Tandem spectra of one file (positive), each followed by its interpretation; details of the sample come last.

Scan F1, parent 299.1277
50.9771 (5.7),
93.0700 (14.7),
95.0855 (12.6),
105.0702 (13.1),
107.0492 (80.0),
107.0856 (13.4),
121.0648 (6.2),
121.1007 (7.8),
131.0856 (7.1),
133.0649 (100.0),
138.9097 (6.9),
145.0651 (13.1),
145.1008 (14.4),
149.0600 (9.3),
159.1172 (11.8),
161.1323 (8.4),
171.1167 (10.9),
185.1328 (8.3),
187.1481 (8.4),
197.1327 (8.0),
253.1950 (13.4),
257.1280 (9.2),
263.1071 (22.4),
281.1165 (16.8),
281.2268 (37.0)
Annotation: Likely Enterolactone, O=C1OCC(Cc2cccc(O)c2)C1Cc1cccc(O)c1 (C18H18O4, [M+H]+). Likely class: Furanoid lignans. Estimated probability 0.72. Retention time: 4.3 min.
Structure candidates for C18H18O4 [M+H]+, most likely first: Enterolactone, O=C1OCC(Cc2cccc(O)c2)C1Cc1cccc(O)c1 0.72; 4,5-bis[(3-hydroxyphenyl)methyl]oxolan-3-one, O=C1COC(Cc2cccc(O)c2)C1Cc1cccc(O)c1 0.04; not listed 0.24
Peaks: 93.0700 C7H9+; 95.0855 C7H11+; 105.0702 C8H9+; 107.0492 C7H7O+ (*Cc1cccc(O)c1); 107.0856 C8H11+; 121.0648 C8H9O+; 131.0856 C10H11+; 133.0649 C9H9O+; 145.0651 C10H9O+; 145.1008 C11H13+; 149.0600 C9H9O2+; 159.1172 C12H15+; 171.1167 C13H15+; 185.1328 C14H17+; 197.1327 C15H17+; 263.1071 C18H15O2+; 281.1165 C18H17O3+

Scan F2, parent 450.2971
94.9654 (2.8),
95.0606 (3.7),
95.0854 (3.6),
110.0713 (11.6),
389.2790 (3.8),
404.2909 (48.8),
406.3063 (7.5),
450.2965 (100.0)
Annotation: The ion is C24H40N3O5+. Likely class: Carboxylic acids and derivatives. A better scan would help confirm this. Estimated probability 0.92. Retention time: 4.3 min.
Peaks: 95.0606 C5H7N2+; 95.0854 C7H11+; 110.0713 C5H8N3+; 389.2790 C23H37N2O3+; 404.2909 C23H38N3O3+; 406.3063 C23H40N3O3+; 450.2965 C24H40N3O5+ (precursor)

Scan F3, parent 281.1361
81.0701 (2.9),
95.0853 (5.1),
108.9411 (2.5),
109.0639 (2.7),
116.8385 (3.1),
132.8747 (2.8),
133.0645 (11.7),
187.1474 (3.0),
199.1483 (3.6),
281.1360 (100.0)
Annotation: Small ions: 133.0645 C9H9O+, 95.0853 C7H11+, 81.0701 C6H9+. No confident formula. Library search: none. Retention time: 4.4 min.

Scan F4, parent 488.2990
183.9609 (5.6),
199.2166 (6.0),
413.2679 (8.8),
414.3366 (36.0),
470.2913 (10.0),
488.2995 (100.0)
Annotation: The ion is C26H43NNaO6+. Another ion of the same compound would help confirm this. Retention time: 4.5 min.

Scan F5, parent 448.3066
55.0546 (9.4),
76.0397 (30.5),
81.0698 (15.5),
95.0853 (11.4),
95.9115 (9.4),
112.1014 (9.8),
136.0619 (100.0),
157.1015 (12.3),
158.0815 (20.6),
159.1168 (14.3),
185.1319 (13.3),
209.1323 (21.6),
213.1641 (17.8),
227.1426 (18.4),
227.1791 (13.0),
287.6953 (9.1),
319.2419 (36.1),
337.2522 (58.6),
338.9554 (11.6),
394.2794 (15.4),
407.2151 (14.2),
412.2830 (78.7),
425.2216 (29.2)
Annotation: The ion is C26H42NO5+. Estimated probability 0.93. Retention time: 4.5 min.
Peaks: 55.0546 C4H7+; 76.0397 C2H6NO2+; 81.0698 C6H9+; 95.0853 C7H11+; 157.1015 C12H13+; 158.0815 C7H12NO3+; 159.1168 C12H15+; 185.1319 C14H17+; 209.1323 C16H17+; 213.1641 C16H21+; 227.1426 C16H19O+; 227.1791 C17H23+; 319.2419 C24H31+; 337.2522 C24H33O+

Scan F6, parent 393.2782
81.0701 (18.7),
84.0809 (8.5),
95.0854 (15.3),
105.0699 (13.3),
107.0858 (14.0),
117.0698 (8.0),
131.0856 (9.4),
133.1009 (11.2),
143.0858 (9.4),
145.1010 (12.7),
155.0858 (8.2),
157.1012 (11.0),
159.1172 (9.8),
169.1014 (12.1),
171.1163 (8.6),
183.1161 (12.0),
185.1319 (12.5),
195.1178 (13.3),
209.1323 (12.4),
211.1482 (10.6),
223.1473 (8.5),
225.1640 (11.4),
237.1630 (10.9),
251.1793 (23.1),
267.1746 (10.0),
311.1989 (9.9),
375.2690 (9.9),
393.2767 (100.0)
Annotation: Small ions: 171.1163 C13H15+, 169.1014 C13H13+, 159.1172 C12H15+, 157.1012 C12H13+, 155.0858 C12H11+, 145.1010 C11H13+, 143.0858 C11H11+, 133.1009 C10H13+, 131.0856 C10H11+, 117.0698 C9H9+, 107.0858 C8H11+, 105.0699 C8H9+, 95.0854 C7H11+, 84.0809 C5H10N+, 81.0701 C6H9+. No confident formula. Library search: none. Retention time: 4.5 min.

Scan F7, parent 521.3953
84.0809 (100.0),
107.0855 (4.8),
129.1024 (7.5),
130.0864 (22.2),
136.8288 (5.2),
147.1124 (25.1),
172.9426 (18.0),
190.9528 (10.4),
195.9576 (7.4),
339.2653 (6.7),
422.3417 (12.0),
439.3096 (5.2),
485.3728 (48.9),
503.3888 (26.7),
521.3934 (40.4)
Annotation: Likely CC(CCC(=O)NCCCCC(N)C(=O)O)C1CCC2C3CCC4CC(O)CCC4(C)C3CC(O)C12C or a close isomer (C30H52N2O5, [M+H]+). Estimated probability 0.88. Retention time: 4.6 min.
Structure candidates for C30H52N2O5 [M+H]+, most likely first: Lys-CDCA, CC(CCC(=O)NC(CCCCN)C(=O)O)C1CCC2C3C(O)CC4CC(O)CCC4(C)C3CCC12C 0.05; CC(CCC(=O)NCCCCC(N)C(=O)O)C1CCC2C3C(O)CC4CC(O)CCC4(C)C3CCC12C (in silico) 0.04; CC(CCC(=O)NCCCCC(N)C(=O)O)C1CCC2C3CCC4CC(O)CCC4(C)C3CC(O)C12C 0.04; CC(CCC(=O)NCCCCC(N)C(=O)O)C1CCC2C3CC(O)C4CC(O)CCC4(C)C3CCC12C (in silico) 0.04; not listed 0.83
Peaks: 84.0809 C5H10N+; 107.0855 C8H11+; 129.1024 C6H13N2O+; 130.0864 C6H12NO2+; 147.1124 C6H15N2O2+; 422.3417 C29H44NO+; 485.3728 C30H49N2O3+; 521.3934 C30H53N2O5+ (precursor)

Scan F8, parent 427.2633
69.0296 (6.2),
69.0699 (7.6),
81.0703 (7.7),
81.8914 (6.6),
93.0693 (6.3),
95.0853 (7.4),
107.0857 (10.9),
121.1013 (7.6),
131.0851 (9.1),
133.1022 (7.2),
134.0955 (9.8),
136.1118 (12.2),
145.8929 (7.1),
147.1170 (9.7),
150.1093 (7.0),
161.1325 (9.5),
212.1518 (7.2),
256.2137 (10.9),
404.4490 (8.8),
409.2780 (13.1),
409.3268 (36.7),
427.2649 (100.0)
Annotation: Small ions: 161.1325 C12H17+, 147.1170 C11H15+, 136.1118 C9H14N+, 131.0851 C10H11+, 107.0857 C8H11+, 95.0853 C7H11+, 81.0703 C6H9+, 69.0699 C5H9+. No confident formula. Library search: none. Retention time: 4.6 min.

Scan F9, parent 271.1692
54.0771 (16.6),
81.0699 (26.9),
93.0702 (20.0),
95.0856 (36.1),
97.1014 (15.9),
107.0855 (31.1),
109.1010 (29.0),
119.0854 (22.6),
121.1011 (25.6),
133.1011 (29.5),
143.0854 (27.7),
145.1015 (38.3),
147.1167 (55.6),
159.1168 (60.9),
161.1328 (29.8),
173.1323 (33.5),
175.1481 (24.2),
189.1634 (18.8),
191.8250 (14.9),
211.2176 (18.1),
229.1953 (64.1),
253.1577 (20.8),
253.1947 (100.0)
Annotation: Best ion formula, uncertain: C18H23O2+. Estimated probability 0.74. Retention time: 4.6 min.
Peaks: 81.0699 C6H9+; 93.0702 C7H9+; 95.0856 C7H11+; 97.1014 C7H13+; 107.0855 C8H11+; 109.1010 C8H13+; 119.0854 C9H11+; 133.1011 C10H13+; 143.0854 C11H11+; 145.1015 C11H13+; 147.1167 C11H15+; 159.1168 C12H15+; 161.1328 C12H17+; 173.1323 C13H17+; 175.1481 C13H19+; 189.1634 C14H21+; 253.1577 C18H21O+

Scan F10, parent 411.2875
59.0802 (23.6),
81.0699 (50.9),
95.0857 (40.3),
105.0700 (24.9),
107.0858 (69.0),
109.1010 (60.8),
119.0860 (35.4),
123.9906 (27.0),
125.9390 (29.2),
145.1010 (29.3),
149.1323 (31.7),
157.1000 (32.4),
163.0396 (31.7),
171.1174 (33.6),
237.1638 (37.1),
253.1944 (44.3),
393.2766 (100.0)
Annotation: Precursor loses H2O to 393.2766. Small ions: 149.1323 C11H17+, 145.1010 C11H13+, 119.0860 C9H11+, 109.1010 C8H13+, 107.0858 C8H11+, 105.0700 C8H9+, 95.0857 C7H11+, 81.0699 C6H9+. Ranked ion formulas (unconfirmed): C25H40NaO3+ (score 0.09, explains 64%). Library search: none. Retention time: 4.7 min.

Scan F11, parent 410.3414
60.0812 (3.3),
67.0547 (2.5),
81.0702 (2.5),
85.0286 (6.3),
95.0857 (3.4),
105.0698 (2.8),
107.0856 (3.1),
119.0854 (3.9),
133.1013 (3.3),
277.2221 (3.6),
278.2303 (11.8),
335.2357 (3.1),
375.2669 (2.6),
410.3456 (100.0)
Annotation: Small ions: 133.1013 C10H13+, 119.0854 C9H11+, 107.0856 C8H11+, 105.0698 C8H9+, 95.0857 C7H11+, 85.0286 C4H5O2+, 81.0702 C6H9+, 67.0547 C5H7+, 60.0812 C3H10N+. No confident formula. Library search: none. Retention time: 4.8 min.

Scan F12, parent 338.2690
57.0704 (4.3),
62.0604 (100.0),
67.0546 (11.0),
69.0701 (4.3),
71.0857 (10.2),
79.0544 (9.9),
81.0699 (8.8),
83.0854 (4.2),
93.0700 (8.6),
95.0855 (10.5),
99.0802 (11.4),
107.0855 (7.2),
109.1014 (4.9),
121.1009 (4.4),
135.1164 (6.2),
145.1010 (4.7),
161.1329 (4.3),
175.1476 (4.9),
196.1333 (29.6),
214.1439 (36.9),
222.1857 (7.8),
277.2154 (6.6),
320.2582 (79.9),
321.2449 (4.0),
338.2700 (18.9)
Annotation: Likely the lipid NAE 18:3;O (C20H35NO3, [M+H]+). Estimated probability 0.70. Retention time: 4.9 min.
Peaks: 57.0704 C4H9+; 62.0604 C2H8NO+; 67.0546 C5H7+; 69.0701 C5H9+; 71.0857 C5H11+; 79.0544 C6H7+; 81.0699 C6H9+; 83.0854 C6H11+; 93.0700 C7H9+; 95.0855 C7H11+; 99.0802 C6H11O+; 107.0855 C8H11+; 109.1014 C8H13+; 135.1164 C10H15+; 145.1010 C11H13+; 161.1329 C12H17+; 175.1476 C13H19+; 196.1333 C11H18NO2+; 214.1439 C11H20NO3+; 222.1857 C14H24NO+; 277.2154 C18H29O2+; 320.2582 C20H34NO2+; 338.2700 C20H36NO3+ (precursor)

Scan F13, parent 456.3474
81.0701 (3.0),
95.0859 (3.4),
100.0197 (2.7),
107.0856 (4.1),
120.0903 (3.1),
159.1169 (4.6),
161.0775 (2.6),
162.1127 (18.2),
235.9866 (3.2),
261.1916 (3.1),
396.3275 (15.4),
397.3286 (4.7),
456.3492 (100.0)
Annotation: The ion is C29H46NO3+. Retention time: 4.9 min.

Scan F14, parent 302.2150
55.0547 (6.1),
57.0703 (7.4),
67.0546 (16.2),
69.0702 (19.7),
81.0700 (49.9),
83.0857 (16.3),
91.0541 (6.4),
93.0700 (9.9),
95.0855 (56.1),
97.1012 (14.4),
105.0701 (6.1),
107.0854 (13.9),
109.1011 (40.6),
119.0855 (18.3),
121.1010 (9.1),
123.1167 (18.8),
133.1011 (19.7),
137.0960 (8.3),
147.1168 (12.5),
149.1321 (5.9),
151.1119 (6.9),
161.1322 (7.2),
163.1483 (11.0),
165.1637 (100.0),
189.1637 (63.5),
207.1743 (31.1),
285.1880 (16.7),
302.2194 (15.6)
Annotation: Best ion formula, uncertain: C16H32NO2S+. Estimated probability 0.81. Retention time: 5.2 min.
Peaks: 55.0547 C4H7+; 57.0703 C4H9+; 67.0546 C5H7+; 69.0702 C5H9+; 81.0700 C6H9+; 83.0857 C6H11+; 91.0541 C7H7+; 93.0700 C7H9+; 95.0855 C7H11+; 97.1012 C7H13+; 105.0701 C8H9+; 107.0854 C8H11+; 109.1011 C8H13+; 119.0855 C9H11+; 123.1167 C9H15+; 133.1011 C10H13+; 137.0960 C9H13O+; 147.1168 C11H15+; 149.1321 C11H17+; 151.1119 C10H15O+; 161.1322 C12H17+; 163.1483 C12H19+; 165.1637 C12H21+; 189.1637 C14H21+; 207.1743 C14H23O+; 285.1880 C16H29O2S+

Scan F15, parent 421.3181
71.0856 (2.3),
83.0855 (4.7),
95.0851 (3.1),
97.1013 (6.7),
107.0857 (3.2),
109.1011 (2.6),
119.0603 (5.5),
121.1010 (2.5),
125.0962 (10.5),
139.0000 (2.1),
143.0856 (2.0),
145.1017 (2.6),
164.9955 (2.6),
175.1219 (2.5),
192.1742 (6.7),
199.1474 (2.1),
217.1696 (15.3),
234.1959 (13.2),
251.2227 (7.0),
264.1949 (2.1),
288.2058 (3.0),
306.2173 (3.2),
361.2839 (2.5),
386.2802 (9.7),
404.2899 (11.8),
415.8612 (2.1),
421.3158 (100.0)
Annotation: Precursor loses H2O + NH3 to 386.2802. Ranked ion formulas (unconfirmed): C23H41N4O3+ (score 0.84, explains 86%). Top candidate: [M+H]+ of C23H40N4O3. Assuming C23H41N4O3+: main product ions: 404.2899 C23H38N3O3+, 386.2802 C23H36N3O2+, 361.2839 C22H37N2O2+, 306.2173 C17H28N3O2+, 264.1949 C16H26NO2+, 251.2227 C14H27N4+, 234.1959 C14H24N3+, 217.1696 C14H21N2+, 199.1474 C15H19+, 192.1742 C13H22N+, 145.1017 C11H13+, 143.0856 C11H11+, 125.0962 C8H13O+, 119.0603 C7H7N2+, 109.1011 C8H13+, 107.0857 C8H11+, 97.1013 C7H13+, 95.0851 C7H11+, 83.0855 C6H11+, 71.0856 C5H11+. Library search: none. Retention time: 5.3 min.

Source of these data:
Source given for the study: environmental samples
MS platform: Q Exactive
Method: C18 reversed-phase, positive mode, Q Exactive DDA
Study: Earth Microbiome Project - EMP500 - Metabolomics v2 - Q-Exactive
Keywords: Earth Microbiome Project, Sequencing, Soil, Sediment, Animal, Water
